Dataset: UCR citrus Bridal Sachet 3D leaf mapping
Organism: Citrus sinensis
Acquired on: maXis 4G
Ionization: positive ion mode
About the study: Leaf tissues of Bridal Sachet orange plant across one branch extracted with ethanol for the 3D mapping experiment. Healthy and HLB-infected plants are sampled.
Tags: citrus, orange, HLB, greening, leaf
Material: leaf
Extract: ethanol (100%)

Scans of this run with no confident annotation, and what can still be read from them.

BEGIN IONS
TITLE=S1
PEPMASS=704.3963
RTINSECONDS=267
704.397 999 precursor
686.391 216 C34H52N7O8+ (H2O lost)
687.385 120
591.307 114 C28H43N6O8+
676.403 96 C33H54N7O8+ (CO lost)
249.123 94 C13H17N2O3+
120.082 82 C8H10N+
306.146 75
185.093 74 C8H13N2O3+
221.124 71 C7H17N4O4+
END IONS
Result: C34H54N7O9+; most likely C34H53N7O9 as [M+H]+. No structure assigned. Likely class: Carboxylic acids and derivatives. A better scan would help confirm this. (p = 0.83)

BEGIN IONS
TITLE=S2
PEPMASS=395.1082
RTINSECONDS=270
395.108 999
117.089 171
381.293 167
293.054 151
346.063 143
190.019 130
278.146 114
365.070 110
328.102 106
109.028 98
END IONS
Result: Ion formula probably C20H20NaO7+. A better scan would help confirm this.

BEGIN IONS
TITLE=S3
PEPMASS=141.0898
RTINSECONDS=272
141.090 999 precursor
109.064 835 C7H9O+ (CH4O lost)
81.068 291 C6H9+ (C2H4O2 lost)
79.052 104
127.073 88
82.074 86
129.014 68
END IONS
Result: Ion formula probably C8H13O2+. A better scan would help confirm this. (p = 0.90)

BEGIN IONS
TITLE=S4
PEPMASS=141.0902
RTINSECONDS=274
141.089 999 precursor
109.064 648 C7H9O+ (CH4O lost)
81.069 538 C6H9+ (C2H4O2 lost)
138.044 103
131.038 96
110.060 55
END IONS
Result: C8H13O2+; most likely C8H12O2 as [M+H]+. No structure assigned. (p = 0.87).
Candidates for C8H12O2 [M+H]+, with the chance of each: 2-methoxy-3,6-dimethyl-4H-pyran, COC1=C(C)CC=C(C)O1: 0.15 | methyl spiro[2.3]hexane-6-carboxylate, COC(=O)C1CCC12CC2: 0.09 | 7-methoxybicyclo[3.2.0]heptan-2-one, COC1CC2CCC(=O)C21: 0.05 | not listed: 0.71

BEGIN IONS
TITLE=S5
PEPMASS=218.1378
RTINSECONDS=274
169.086 999 C9H13O3+ (CH7NO lost)
141.089 444
201.114 435
187.093 113
81.070 83 C6H9+
202.115 79
85.063 73 C5H9O+
127.074 70 C7H11O2+ (C3H9NO2 lost)
169.120 70
187.066 68
END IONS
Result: C10H20NO4+; most likely C10H16O4 as [M+NH4]+. No structure assigned. A better scan would help confirm this. (p = 0.92)

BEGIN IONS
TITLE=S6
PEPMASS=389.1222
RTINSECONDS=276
389.122 999 precursor
359.077 573 C18H15O8+ (C2H6 lost)
374.099 249
316.050 90
313.053 87
361.080 80
343.080 72 C18H15O7+ (C2H6O lost)
344.039 69
287.061 62
245.006 60
END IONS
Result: C20H21O8+; most likely C20H20O8 as [M+H]+. No structure assigned. Likely class: Flavonoids. (p = 0.84)

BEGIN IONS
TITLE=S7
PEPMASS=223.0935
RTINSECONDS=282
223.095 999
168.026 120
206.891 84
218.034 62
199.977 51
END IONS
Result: Ion formula probably C10H16NaO4+.

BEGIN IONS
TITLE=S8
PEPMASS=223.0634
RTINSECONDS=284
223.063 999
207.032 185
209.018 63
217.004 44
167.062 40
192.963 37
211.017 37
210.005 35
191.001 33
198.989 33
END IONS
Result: Reads as siloxane background ion. A better scan would help confirm this. (p = 0.93)

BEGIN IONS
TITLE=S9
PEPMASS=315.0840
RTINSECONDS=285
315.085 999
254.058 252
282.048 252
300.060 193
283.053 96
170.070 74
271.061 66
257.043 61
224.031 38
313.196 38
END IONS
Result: C17H15O6+; most likely C17H14O6 as [M+H]+. No structure assigned.

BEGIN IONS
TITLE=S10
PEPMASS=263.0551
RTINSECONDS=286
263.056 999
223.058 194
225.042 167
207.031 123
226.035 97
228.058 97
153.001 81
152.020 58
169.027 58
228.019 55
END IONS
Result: Reads as siloxane background ion. A better scan would help confirm this. (p = 0.93)

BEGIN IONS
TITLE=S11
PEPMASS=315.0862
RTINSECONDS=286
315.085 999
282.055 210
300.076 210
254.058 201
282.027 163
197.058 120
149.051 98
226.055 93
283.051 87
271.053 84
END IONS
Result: Composition C17H15O6+; not identified further. A better scan would help confirm this.

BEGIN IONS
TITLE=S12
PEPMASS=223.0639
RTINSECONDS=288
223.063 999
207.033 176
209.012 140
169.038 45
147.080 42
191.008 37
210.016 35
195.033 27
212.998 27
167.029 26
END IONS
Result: Reads as siloxane background ion. A better scan would help confirm this. (p = 0.93)

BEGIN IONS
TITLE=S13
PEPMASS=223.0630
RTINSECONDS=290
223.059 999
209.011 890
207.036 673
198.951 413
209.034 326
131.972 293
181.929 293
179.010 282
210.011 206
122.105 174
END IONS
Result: Reads as siloxane background ion. A better scan would help confirm this. (p = 0.93)

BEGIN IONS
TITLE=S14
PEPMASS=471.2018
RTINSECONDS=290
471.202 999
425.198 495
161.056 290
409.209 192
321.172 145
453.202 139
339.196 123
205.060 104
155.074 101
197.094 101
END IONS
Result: Composition C26H31O8+; not identified further. A better scan would help confirm this.

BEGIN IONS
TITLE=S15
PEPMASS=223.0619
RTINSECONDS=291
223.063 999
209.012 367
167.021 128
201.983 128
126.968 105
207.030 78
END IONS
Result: Reads as siloxane background ion. A better scan would help confirm this. (p = 0.93)

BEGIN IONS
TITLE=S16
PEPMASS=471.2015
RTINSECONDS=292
471.197 999 precursor
161.058 792 C10H9O2+
425.196 502 C25H29O6+ (CH2O2 lost)
179.081 179
425.255 144
121.062 114
427.217 108
453.197 103
299.126 101 C18H19O4+
173.065 98
END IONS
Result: Tentatively Limonin, CC1(C)OC2CC(=O)OCC23C1CC(=O)C1(C)C3CCC2(C)C(c3ccoc3)OC(=O)C3OC321 (C26H30O8, [M+H]+). (p = 0.57).
Candidates for C26H30O8 [M+H]+, with the chance of each: Limonin, CC1(C)OC2CC(=O)OCC23C1CC(=O)C1(C)C3CCC2(C)C(c3ccoc3)OC(=O)C3OC321: 0.57 | CC1(C)OC2CC(=O)OCC23C1CC(=O)C1(C)C3CCC2(C)C(c3ccco3)OC(=O)C3OC321: 0.06 | CC(C)(O)C1CC(=O)C2(C)C3C(CC4(C)C(c5ccoc5)OC(=O)C5OC542)OC(=O)C=CC13C: 0.05 | CC1(O)CC2CC(=O)OCC23C1CC(=O)C1(C)C3CCC2(C)C(c3ccoc3)OC(=O)C3OC321: 0.04 | CC1(C)OC2CCC(=O)OC23C1CC(=O)C1(C)C3CCC2(C)C(c3ccoc3)OC(=O)C3OC321: 0.04 | not listed: 0.24

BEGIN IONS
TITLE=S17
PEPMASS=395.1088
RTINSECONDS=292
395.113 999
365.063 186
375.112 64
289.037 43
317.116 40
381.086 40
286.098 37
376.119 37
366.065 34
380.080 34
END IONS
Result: Composition C20H20NaO7+; not identified further. A better scan would help confirm this.

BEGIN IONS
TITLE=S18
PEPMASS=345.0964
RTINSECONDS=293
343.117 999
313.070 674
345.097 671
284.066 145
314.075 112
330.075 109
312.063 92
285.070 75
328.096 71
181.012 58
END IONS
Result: Composition C18H17O7+; not identified further. A better scan would help confirm this.

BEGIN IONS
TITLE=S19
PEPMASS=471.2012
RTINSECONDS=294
471.199 999 precursor
161.060 503 C10H9O2+
425.192 274 C25H29O6+ (CH2O2 lost)
215.104 119 C14H15O2+
177.053 105 C10H9O3+
129.066 96
169.098 96
339.193 88 C22H27O3+
191.131 82
241.121 82 C16H17O2+
END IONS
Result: Tentatively Limonin, CC1(C)OC2CC(=O)OCC23C1CC(=O)C1(C)C3CCC2(C)C(c3ccoc3)OC(=O)C3OC321 (C26H30O8, [M+H]+). (p = 0.57).
Candidates for C26H30O8 [M+H]+, with the chance of each: Limonin, CC1(C)OC2CC(=O)OCC23C1CC(=O)C1(C)C3CCC2(C)C(c3ccoc3)OC(=O)C3OC321: 0.57 | CC1(C)OC2CC(=O)OCC23C1CC(=O)C1(C)C3CCC2(C)C(c3ccco3)OC(=O)C3OC321: 0.05 | not listed: 0.38

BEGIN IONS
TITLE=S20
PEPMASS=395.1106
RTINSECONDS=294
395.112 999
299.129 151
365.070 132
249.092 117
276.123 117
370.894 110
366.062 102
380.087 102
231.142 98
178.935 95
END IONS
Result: Composition C20H20NaO7+; not identified further. A better scan would help confirm this.

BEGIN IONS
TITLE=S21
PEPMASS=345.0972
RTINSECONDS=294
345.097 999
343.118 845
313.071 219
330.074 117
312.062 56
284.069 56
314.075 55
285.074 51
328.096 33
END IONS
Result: Composition C18H17O7+; not identified further.

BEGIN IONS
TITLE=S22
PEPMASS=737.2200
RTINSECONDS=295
395.111 999
365.102 539
365.065 160
396.116 137
380.082 125
335.051 79
366.097 62
274.094 57
263.059 55 C6H15O11+
535.503 48
END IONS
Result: Ion formula probably C32H42NaO18+. A better scan would help confirm this. (p = 0.80)

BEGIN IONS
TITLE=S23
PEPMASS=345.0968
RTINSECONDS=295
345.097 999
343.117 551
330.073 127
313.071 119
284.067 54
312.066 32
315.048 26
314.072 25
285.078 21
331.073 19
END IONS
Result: Composition C18H17O7+; not identified further. A better scan would help confirm this.

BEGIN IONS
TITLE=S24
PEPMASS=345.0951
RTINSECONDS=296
345.095 999 precursor
343.117 334
330.072 199
313.067 87 C17H13O6+ (CH4O lost)
312.061 70
284.067 44
331.077 36
315.043 24
329.067 24 C17H13O7+ (CH4 lost)
314.047 22
END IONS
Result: Composition C18H17O7+; not identified further. Likely class: Flavonoids. (p = 1.00)

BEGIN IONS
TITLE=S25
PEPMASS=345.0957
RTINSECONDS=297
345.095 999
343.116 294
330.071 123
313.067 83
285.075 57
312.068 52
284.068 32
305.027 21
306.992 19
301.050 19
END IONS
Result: Composition C18H17O7+; not identified further. A better scan would help confirm this.

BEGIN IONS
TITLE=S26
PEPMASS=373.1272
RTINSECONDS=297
373.126 999 precursor
343.082 506 C18H15O7+ (C2H6 lost)
211.055 246
357.097 198 C19H17O7+ (CH4 lost)
315.083 185 C17H15O6+ (C3H6O lost)
344.081 135
153.017 117 C7H5O4+
340.089 102
339.082 94 C19H15O6+ (CH6O lost)
267.066 85 C16H11O4+
END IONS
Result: C20H21O7+; most likely C20H20O7 as [M+H]+. No structure assigned. (p = 0.80)

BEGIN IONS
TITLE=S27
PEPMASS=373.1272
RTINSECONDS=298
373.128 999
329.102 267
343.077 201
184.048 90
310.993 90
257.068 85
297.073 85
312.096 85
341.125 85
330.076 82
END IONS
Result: Ion formula probably C20H21O7+.

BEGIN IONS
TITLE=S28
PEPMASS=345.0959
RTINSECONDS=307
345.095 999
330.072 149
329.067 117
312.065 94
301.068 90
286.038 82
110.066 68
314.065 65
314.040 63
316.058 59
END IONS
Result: C18H17O7+; most likely C18H16O7 as [M+H]+. No structure assigned.

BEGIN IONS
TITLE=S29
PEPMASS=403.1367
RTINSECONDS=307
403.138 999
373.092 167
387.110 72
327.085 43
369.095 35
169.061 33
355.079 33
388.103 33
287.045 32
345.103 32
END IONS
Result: Ion formula probably C21H23O8+.

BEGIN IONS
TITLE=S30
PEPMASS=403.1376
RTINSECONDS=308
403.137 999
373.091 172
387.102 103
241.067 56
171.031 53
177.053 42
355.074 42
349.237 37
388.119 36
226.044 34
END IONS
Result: Composition C21H23O8+; not identified further. A better scan would help confirm this.

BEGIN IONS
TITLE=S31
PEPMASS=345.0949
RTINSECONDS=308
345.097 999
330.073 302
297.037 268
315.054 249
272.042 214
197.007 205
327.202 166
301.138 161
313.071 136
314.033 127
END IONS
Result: Ion formula probably C18H17O7+.

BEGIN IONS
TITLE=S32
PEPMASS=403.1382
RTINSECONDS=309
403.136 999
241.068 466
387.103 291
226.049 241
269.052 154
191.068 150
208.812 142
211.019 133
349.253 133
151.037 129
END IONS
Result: Ion formula probably C21H23O8+.

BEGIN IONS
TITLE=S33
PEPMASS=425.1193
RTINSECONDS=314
425.117 999 precursor
395.071 374 C19H16NaO8+ (C2H6 lost)
396.076 108
410.096 39
350.002 19
395.268 17
398.482 17
174.127 16
387.052 16
351.980 16
END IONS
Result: C21H22NaO8+; most likely C21H22O8 as [M+Na]+. No structure assigned. Likely class: Flavonoids. A better scan would help confirm this. (p = 0.80)

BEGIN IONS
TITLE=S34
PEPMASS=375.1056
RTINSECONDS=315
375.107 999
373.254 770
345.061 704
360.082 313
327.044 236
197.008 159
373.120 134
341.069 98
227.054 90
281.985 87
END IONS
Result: Composition C19H19O8+; not identified further. A better scan would help confirm this.
